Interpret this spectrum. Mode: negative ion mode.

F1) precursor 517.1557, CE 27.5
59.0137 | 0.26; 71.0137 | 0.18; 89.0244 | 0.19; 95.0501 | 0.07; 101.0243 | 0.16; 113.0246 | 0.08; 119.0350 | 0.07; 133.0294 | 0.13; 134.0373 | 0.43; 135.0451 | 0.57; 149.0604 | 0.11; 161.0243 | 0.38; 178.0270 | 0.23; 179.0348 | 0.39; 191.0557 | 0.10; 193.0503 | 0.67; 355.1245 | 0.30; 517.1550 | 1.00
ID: Likely formula C22H30O14 ([M-H]-, ion C22H29O14-).
Peak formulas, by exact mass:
517.1550 C22H29O14- (precursor)
355.1245 C13H23O11- loss of C9H6O3
193.0503 C10H9O4-
191.0557 C7H11O6-
179.0348 C9H7O4-
178.0270 C9H6O4-•
161.0243 C9H5O3-
149.0604 C9H9O2-
135.0451 C8H7O2-
134.0373 C8H6O2-•
133.0294 C8H5O2-
119.0350 C4H7O4-
113.0246 C5H5O3-
101.0243 C4H5O3-
95.0501 C6H7O-
89.0244 C3H5O3-
71.0137 C3H3O2-
59.0137 C2H3O2-
Chance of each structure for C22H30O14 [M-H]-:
0.14 COc1cc(C=CC(=O)OC2OC(CO)C(O)C(OC3OC(CO)C(O)C(O)C3O)C2O)ccc1O
0.05 Arillatose B, COc1cc(C=CC(=O)OCC2OC(OC3(CO)OC(CO)C(O)C3O)C(O)C(O)C2O)ccc1O
0.81 other

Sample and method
Organism listed for the study: Osmanthus fragrans
Instrument: Q Exactive
Study: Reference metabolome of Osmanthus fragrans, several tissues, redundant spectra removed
